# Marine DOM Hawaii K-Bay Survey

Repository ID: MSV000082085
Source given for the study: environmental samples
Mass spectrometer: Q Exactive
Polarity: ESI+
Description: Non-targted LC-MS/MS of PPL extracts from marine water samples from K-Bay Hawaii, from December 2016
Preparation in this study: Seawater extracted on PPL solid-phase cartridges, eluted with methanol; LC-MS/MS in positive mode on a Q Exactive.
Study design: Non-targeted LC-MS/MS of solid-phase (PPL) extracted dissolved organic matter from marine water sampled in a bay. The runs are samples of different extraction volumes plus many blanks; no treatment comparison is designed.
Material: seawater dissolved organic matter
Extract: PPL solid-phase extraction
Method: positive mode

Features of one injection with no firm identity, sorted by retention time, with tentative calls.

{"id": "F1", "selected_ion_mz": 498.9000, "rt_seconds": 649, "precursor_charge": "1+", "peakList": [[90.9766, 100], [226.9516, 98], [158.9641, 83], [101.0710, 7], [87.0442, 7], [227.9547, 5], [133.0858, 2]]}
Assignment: Probably not a sample metabolite as such: salt cluster ion, C7H3O10F6Na6+. (p = 0.96)

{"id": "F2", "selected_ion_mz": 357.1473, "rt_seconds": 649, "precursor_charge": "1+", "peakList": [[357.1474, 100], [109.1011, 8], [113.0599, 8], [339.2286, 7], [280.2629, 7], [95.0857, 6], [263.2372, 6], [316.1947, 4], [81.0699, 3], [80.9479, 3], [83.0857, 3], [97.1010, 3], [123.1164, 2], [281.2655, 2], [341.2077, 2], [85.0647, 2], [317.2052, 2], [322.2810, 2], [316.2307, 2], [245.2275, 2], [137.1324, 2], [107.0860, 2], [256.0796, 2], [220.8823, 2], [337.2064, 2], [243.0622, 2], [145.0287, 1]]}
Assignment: Small ions: 137.1324 C10H17+, 123.1164 C9H15+, 113.0599 C6H9O2+, 109.1011 C8H13+, 107.0860 C8H11+, 97.1010 C7H13+, 95.0857 C7H11+, 83.0857 C6H11+, 81.0699 C6H9+. No formula scored well. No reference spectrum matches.

{"id": "F3", "selected_ion_mz": 280.2623, "rt_seconds": 651, "precursor_charge": "1+", "peakList": [[95.0855, 100, "C7H11+"], [81.0700, 85, "C6H9+"], [109.1012, 63, "C8H13+"], [245.2262, 60, "C18H29+ (loss of H2O + NH3)"], [263.2366, 52, "C18H31O+ (loss of NH3)"], [83.0856, 52, "C6H11+"], [280.2628, 41, "precursor"], [97.1012, 38, "C7H13+"], [123.1168, 32, "C9H15+"], [133.1011, 31, "C10H13+"], [121.1011, 29, "C9H13+"], [119.0854, 25, "C9H11+"], [161.1325, 24], [147.1166, 22, "C11H15+"], [93.0699, 22, "C7H9+"], [107.0855, 22, "C8H11+"], [135.1167, 20, "C10H15+"], [246.2296, 17], [100.0757, 17, "C5H10NO+"], [114.0914, 16, "C6H12NO+"], [264.2400, 16], [163.1484, 15, "C12H19+"], [179.1790, 15, "C13H23+"], [149.1327, 14, "C11H17+"], [137.1325, 14, "C10H17+"], [91.0541, 13, "C7H7+"], [175.1484, 12], [105.0699, 12, "C8H9+"], [97.0650, 12, "C6H9O+"], [111.0804, 12, "C7H11O+"], [111.1169, 11, "C8H15+"], [128.1069, 11, "C7H14NO+"], [79.0543, 11, "C6H7+"], [96.0889, 11], [151.1482, 10, "C11H19+"], [165.1637, 10, "C12H21+"]]}
Assignment: Probably FA 18:2 amide, C18H33NO, as [M+H]+. (p = 0.78)

{"id": "F4", "selected_ion_mz": 556.4407, "rt_seconds": 651, "precursor_charge": "1+", "peakList": [[89.0597, 100, "C4H9O2+"], [133.0858, 54, "C6H13O3+"], [177.1120, 19, "C8H17O4+"], [85.1013, 17, "C6H13+"], [87.0441, 13, "C4H7O2+"], [117.0910, 8, "C6H13O2+"], [539.4153, 8, "C28H59O9+ (loss of NH3)"], [226.9514, 8], [257.2473, 7, "C16H33O2+"], [371.2275, 7, "C16H35O9+"], [216.9229, 6], [540.4190, 5], [90.0630, 5], [158.9641, 4], [90.9766, 4], [97.1012, 4, "C7H13+"], [134.0892, 4], [301.2729, 4], [447.3476, 3], [99.1169, 3], [80.9480, 3], [221.1382, 3], [111.1169, 3], [169.1951, 2], [131.0701, 2], [107.0702, 2], [113.1328, 2]]}
Assignment: [M+NH4]+ of C28H58O9; a weak lead is Octaethylene glycol monododecyl ether, CCCCCCCCCCCCOCCOCCOCCOCCOCCOCCOCCOCCO or something close to it. Likely class: Organooxygen compounds. (p = 0.58).
Possible structures for C28H58O9 [M+NH4]+ (probability): Octaethylene glycol monododecyl ether, CCCCCCCCCCCCOCCOCCOCCOCCOCCOCCOCCOCCO: 0.58 | not listed: 0.42

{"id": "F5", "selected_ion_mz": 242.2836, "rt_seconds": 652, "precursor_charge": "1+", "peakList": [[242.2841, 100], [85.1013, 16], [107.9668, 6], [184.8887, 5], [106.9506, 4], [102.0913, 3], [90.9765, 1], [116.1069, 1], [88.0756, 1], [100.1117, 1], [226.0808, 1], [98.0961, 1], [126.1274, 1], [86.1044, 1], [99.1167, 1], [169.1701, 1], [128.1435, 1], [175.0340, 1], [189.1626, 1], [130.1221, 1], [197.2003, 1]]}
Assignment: The ion is C16H36N+.

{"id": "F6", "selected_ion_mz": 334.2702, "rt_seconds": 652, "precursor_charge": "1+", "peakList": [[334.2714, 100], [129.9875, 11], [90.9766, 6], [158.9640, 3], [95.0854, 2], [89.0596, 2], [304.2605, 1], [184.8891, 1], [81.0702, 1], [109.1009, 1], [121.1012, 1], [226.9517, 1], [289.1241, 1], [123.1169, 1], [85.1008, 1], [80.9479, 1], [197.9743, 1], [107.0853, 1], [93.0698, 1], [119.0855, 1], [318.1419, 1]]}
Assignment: Losses from the precursor: CH2O to 304.2605. Small ions: 123.1169 C9H15+, 121.1012 C9H13+, 119.0855 C9H11+, 109.1009 C8H13+, 107.0853 C8H11+, 95.0854 C7H11+, 93.0698 C7H9+, 89.0596 C4H9O2+, 85.1008 C6H13+, 81.0702 C6H9+. No formula scored well. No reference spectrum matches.

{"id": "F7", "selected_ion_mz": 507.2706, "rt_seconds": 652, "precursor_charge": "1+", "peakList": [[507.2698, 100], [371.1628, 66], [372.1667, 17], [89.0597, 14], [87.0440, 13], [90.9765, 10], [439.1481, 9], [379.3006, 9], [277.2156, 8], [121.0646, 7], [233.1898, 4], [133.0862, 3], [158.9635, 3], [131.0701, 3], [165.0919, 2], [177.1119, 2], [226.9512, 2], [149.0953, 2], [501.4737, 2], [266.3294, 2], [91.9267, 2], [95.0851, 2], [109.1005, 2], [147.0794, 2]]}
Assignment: The ion is C29H40NaO6+. This ion alone may not settle the call.

{"id": "F8", "selected_ion_mz": 424.3631, "rt_seconds": 653, "precursor_charge": "1+", "peakList": [[89.0597, 100], [133.0858, 53], [239.1488, 22, "C10H23O6+"], [407.3366, 22, "C22H47O6+ (loss of NH3)"], [85.1013, 17, "C6H13+"], [177.1121, 10], [408.3398, 7], [90.0630, 5], [257.2470, 4], [357.1478, 4], [134.0891, 4], [151.0965, 4], [195.1225, 4], [97.1011, 3], [107.0703, 3], [240.1520, 2], [111.1169, 2], [87.0441, 2], [99.1168, 2]]}
Assignment: [M+NH4]+ of C22H46O6; probably Laureth-5, CCCCCCCCCCCCOCCOCCOCCOCCOCCO or a near isomer. Likely class: Organooxygen compounds. (p = 0.82).
Possible structures for C22H46O6 [M+NH4]+ (probability): Laureth-5, CCCCCCCCCCCCOCCOCCOCCOCCOCCO: 0.82 | not listed: 0.18

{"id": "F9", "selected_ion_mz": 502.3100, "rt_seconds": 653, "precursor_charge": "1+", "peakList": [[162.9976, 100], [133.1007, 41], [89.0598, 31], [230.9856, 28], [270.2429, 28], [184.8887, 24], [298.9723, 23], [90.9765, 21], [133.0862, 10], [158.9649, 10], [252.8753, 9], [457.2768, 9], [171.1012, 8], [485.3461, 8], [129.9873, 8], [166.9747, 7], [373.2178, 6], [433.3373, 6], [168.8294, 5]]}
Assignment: Small ions: 133.1007 C10H13+, 133.0862 C6H13O3+, 89.0598 C4H9O2+. No formula scored well. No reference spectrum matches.

{"id": "F10", "selected_ion_mz": 468.3882, "rt_seconds": 653, "precursor_charge": "1+", "peakList": [[89.0598, 100], [133.0859, 53], [451.3631, 17, "C24H51O7+ (loss of NH3)"], [177.1121, 17], [85.1013, 16, "C6H13+"], [283.1746, 14, "C12H27O7+"], [257.2475, 7, "C16H33O2+"], [452.3664, 6], [90.0630, 4], [134.0892, 4], [447.3466, 4], [117.0909, 3], [97.1012, 3], [87.0441, 3], [301.2728, 3], [111.1168, 3], [99.1168, 2], [107.0703, 2], [195.1223, 2], [239.1489, 2], [178.1156, 2], [284.1778, 2]]}
Assignment: Ion C24H54NO7+, likely [M+NH4]+ of C24H50O7; structure open. (p = 0.81).
Possible structures for C24H50O7 [M+NH4]+ (probability): Hexaethylene glycol monododecyl ether, CCCCCCCCCCCCOCCOCCOCCOCCOCCOCCO: 0.38 | CCCCCCCCCCC(C)OCCOCCOCCOCCOCCOCCO (in silico): 0.05 | not listed: 0.57

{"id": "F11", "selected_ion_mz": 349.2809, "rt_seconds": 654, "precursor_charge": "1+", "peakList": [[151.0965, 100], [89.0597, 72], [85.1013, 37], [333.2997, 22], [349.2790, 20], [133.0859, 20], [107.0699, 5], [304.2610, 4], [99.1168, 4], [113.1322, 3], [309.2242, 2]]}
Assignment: Small ions: 133.0859 C6H13O3+, 89.0597 C4H9O2+, 85.1013 C6H13+. No formula scored well. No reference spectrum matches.

{"id": "F12", "selected_ion_mz": 380.3360, "rt_seconds": 655, "precursor_charge": "1+", "peakList": [[89.0598, 100], [195.1226, 45, "C8H19O5+"], [133.0859, 43], [363.3109, 32, "C20H43O5+ (loss of NH3)"], [85.1013, 16, "C6H13+"], [177.1122, 11], [364.3139, 11], [107.0703, 8, "C4H11O3+"], [151.0965, 7, "C6H15O4+"], [90.0630, 6], [196.1261, 4], [134.0892, 3], [352.1936, 3], [97.1012, 3], [257.2477, 3], [111.1168, 2]]}
Assignment: [M+NH4]+ of C20H42O5; probably 3,6,9,12-Tetraoxatetracosan-1-ol, CCCCCCCCCCCCOCCOCCOCCOCCO or a near isomer. (p = 0.82).
Possible structures for C20H42O5 [M+NH4]+ (probability): 3,6,9,12-Tetraoxatetracosan-1-ol, CCCCCCCCCCCCOCCOCCOCCOCCO: 0.82 | 2-[2-[2-[2-(3-methylundecoxy)ethoxy]ethoxy]ethoxy]ethanol, CCCCCCCCC(C)CCOCCOCCOCCOCCO: 0.06 | not listed: 0.12

{"id": "F13", "selected_ion_mz": 559.5174, "rt_seconds": 655, "precursor_charge": "1+", "peakList": [[559.5169, 100, "precursor"], [357.1471, 56], [263.2366, 45, "C18H31O+"], [95.0856, 31, "C7H11+"], [245.2259, 29, "C18H29+"], [81.0701, 29, "C6H9+"], [280.2632, 23, "C18H34NO+"], [109.1012, 20, "C8H13+"], [97.1011, 15, "C7H13+"], [83.0856, 13, "C6H11+"], [123.1164, 13, "C9H15+"], [425.1360, 13], [121.1011, 12, "C9H13+"], [89.0597, 11], [161.1325, 10, "C12H17+"], [147.1168, 10, "C11H15+"], [151.1481, 10, "C11H19+"], [133.1013, 9, "C10H13+"], [93.0698, 9, "C7H9+"], [163.1483, 9, "C12H19+"], [135.1167, 8, "C10H15+"], [149.1321, 8, "C11H17+"], [264.2400, 8], [175.1481, 7, "C13H19+"], [107.0856, 7, "C8H11+"], [281.2663, 7], [114.0912, 7, "C6H12NO+"], [165.1639, 7, "C12H21+"], [137.1326, 6, "C10H17+"], [128.1070, 6, "C7H14NO+"], [447.3489, 6], [105.0698, 5, "C8H9+"], [133.0859, 5], [100.0757, 4, "C5H10NO+"], [119.0854, 4, "C9H11+"], [189.1636, 3, "C14H21+"]]}
Assignment: Ion formula probably C36H67N2O2+. This ion alone may not settle the call. (p = 0.75)

{"id": "F14", "selected_ion_mz": 336.3092, "rt_seconds": 655, "precursor_charge": "1+", "peakList": [[89.0597, 100], [151.0965, 73, "C6H15O4+"], [95.0855, 38, "C7H11+"], [81.0700, 31, "C6H9+"], [133.0859, 30], [109.1012, 25, "C8H13+"], [83.0856, 22, "C6H11+"], [85.1013, 22, "C6H13+"], [319.3003, 22], [97.1012, 20, "C7H13+"], [301.2882, 14], [123.1167, 13, "C9H15+"], [121.1011, 12, "C9H13+"], [135.1167, 11, "C10H15+"], [111.1168, 8, "C8H15+"], [133.1007, 8, "C10H13+"], [320.3048, 8], [107.0704, 8, "C4H11O3+"], [107.0854, 7, "C8H11+"], [93.0698, 7, "C7H9+"], [161.1324, 7, "C12H17+"], [147.1165, 7, "C11H15+"], [152.0998, 7], [100.0757, 6], [114.0915, 6], [119.0854, 6, "C9H11+"], [137.1322, 6, "C10H17+"], [90.9767, 5], [175.1486, 5, "C13H19+"], [97.0648, 5, "C6H9O+"], [302.2914, 5], [90.0628, 4], [79.0544, 4, "C6H7+"], [111.0804, 4, "C7H11O+"], [149.1323, 4], [184.8885, 4]]}
Assignment: [M+NH4]+ of C18H38O4; probably Triethylene Glycol Monododecyl Ether, CCCCCCCCCCCCOCCOCCOCCO or a near isomer. (p = 0.78).
Possible structures for C18H38O4 [M+NH4]+ (probability): Triethylene Glycol Monododecyl Ether, CCCCCCCCCCCCOCCOCCOCCO: 0.78 | 2-[2-[2-(3-methylundecoxy)ethoxy]ethoxy]ethanol, CCCCCCCCC(C)CCOCCOCCOCCO: 0.03 | not listed: 0.19

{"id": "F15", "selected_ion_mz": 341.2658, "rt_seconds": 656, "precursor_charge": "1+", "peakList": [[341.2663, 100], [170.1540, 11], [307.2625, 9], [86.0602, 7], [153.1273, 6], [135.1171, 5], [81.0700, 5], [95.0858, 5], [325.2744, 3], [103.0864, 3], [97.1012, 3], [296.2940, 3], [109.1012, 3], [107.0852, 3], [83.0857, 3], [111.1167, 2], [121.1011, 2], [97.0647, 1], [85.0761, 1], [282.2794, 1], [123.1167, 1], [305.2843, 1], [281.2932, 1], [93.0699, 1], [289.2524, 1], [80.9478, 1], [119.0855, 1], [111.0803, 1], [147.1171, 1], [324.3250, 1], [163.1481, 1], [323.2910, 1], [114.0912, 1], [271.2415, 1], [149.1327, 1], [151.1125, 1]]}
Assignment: The ion is C18H38NaO4+. This ion alone may not settle the call.

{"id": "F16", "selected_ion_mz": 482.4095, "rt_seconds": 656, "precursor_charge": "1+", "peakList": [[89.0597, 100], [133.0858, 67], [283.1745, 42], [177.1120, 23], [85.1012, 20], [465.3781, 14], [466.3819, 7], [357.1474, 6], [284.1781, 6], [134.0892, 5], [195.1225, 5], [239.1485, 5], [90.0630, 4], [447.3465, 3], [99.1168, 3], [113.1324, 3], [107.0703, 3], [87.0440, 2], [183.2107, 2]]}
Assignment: Small ions: 89.0597 C4H9O2+, 85.1012 C6H13+. No formula scored well. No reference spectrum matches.
